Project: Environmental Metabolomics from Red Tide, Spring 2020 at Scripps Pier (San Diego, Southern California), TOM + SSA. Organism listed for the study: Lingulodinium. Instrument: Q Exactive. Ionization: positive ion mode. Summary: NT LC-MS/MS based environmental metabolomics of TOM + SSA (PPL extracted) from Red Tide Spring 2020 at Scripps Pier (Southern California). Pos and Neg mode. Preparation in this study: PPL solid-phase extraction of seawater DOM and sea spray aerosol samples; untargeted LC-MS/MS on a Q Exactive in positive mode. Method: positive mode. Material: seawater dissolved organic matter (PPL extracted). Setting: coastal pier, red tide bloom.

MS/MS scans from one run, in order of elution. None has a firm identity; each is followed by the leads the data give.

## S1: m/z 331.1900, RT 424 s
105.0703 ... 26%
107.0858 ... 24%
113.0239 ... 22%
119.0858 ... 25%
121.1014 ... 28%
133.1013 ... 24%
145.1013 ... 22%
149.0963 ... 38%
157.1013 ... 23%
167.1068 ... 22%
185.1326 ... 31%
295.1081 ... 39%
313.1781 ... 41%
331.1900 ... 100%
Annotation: The ion is C20H27O4+.
Assigned peaks: 331.1900 precursor; 185.1326 C14H17+; 167.1068 C10H15O2+; 157.1013 C12H13+; 149.0963 C10H13O+; 145.1013 C11H13+; 133.1013 C10H13+; 121.1014 C9H13+; 119.0858 C9H11+; 113.0239 C5H5O3+; 107.0858 C8H11+; 105.0703 C8H9+

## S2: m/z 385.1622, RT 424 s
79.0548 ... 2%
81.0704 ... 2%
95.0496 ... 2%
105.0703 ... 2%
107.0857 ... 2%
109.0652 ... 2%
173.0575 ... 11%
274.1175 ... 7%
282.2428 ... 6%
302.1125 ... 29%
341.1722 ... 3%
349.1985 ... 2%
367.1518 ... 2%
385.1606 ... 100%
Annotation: C20H26NaO6+; most likely C20H26O6 as [M+Na]+. No structure assigned. A better scan would help confirm this.
Assigned peaks: 385.1606 precursor; 367.1518 C20H24NaO5+ (H2O lost); 341.1722 C19H26NaO4+ (CO2 lost); 302.1125 C15H19NaO5+•; 274.1175 C14H19NaO4+•; 173.0575 C9H10NaO2+; 109.0652 C7H9O+; 107.0857 C8H11+; 105.0703 C8H9+; 95.0496 C6H7O+; 81.0704 C6H9+; 79.0548 C6H7+

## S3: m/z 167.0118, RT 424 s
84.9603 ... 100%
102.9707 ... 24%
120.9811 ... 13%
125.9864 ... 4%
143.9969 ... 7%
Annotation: Likely inorganic or metal-containing ion.

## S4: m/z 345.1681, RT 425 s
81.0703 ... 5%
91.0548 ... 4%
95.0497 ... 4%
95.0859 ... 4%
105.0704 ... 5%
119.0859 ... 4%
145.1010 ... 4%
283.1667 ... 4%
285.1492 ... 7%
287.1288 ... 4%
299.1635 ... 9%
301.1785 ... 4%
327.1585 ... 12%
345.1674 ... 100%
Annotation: Tentative composition C18H26NaO5+.
Assigned peaks: 345.1674 precursor; 327.1585 C18H24NaO4+ (H2O lost); 301.1785 C17H26NaO3+ (CO2 lost); 299.1635 C17H24NaO3+ (CH2O2 lost); 285.1492 C18H21O3+ (H5NaO2 lost); 283.1667 C17H24NaO2+ (CH2O3 lost); 145.1010 C11H13+; 119.0859 C9H11+; 105.0704 C8H9+; 95.0859 C7H11+; 95.0497 C6H7O+; 91.0548 C7H7+; 81.0703 C6H9+

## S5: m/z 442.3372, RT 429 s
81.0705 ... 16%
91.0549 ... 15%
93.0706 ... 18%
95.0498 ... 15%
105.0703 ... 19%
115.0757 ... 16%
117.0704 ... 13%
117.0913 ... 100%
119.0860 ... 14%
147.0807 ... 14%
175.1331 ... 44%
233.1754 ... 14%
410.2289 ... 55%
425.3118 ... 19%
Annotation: Tentatively PPG (7), CC(O)COC(C)COC(C)COC(C)COC(C)COC(C)COC(C)CO (C21H44O8, [M+NH4]+).
Structure candidates for C21H44O8 [M+NH4]+, most likely first: PPG (7), CC(O)COC(C)COC(C)COC(C)COC(C)COC(C)COC(C)CO 52%; CC(O)COCC(C)OCC(C)OCC(C)OCC(C)OCC(C)OCC(C)O 3%; other 45%
Assigned peaks: 425.3118 C21H45O8+ (NH3 lost); 233.1754 C12H25O4+; 175.1331 C9H19O3+; 147.0807 C10H11O+; 119.0860 C9H11+; 117.0913 C6H13O2+; 117.0704 C9H9+; 115.0757 C6H11O2+; 105.0703 C8H9+; 95.0498 C6H7O+; 93.0706 C7H9+; 91.0549 C7H7+; 81.0705 C6H9+

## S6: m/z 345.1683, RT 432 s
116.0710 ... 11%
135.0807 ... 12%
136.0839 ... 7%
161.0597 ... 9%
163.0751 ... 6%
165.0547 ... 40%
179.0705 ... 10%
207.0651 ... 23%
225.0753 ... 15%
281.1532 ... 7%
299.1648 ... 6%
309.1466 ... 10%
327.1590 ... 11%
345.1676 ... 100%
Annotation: Mass differences fit H2O to 327.1590, CH2O2 + H2O to 281.1532. Small ions: 135.0807 C9H11O+, 116.0710 C5H10NO2+.

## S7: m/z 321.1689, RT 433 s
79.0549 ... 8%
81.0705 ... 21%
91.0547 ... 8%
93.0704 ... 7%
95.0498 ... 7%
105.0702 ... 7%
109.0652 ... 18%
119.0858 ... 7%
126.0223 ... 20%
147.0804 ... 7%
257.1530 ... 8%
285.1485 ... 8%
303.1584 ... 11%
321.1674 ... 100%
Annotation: Mass differences fit H2O to 303.1584, 2 H2O to 285.1485, CH2O2 + H2O to 257.1530. Small ions: 119.0858 C9H11+, 109.0652 C7H9O+, 105.0702 C8H9+, 95.0498 C6H7O+, 93.0704 C7H9+, 91.0547 C7H7+, 81.0705 C6H9+, 79.0549 C6H7+. Possible markers: 91.0547 (benzyl or tropylium).

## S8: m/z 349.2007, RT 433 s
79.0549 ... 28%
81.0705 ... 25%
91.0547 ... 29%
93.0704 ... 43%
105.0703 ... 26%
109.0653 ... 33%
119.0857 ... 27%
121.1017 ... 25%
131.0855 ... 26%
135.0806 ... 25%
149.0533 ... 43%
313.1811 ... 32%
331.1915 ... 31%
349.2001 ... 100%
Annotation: C20H29O5+; most likely C20H28O5 as [M+H]+. No structure assigned.
Assigned peaks: 349.2001 precursor; 331.1915 C20H27O4+ (H2O lost); 313.1811 C20H25O3+ (2 H2O lost); 135.0806 C9H11O+; 131.0855 C10H11+; 121.1017 C9H13+; 119.0857 C9H11+; 109.0653 C7H9O+; 105.0703 C8H9+; 93.0704 C7H9+; 91.0547 C7H7+; 81.0705 C6H9+; 79.0549 C6H7+
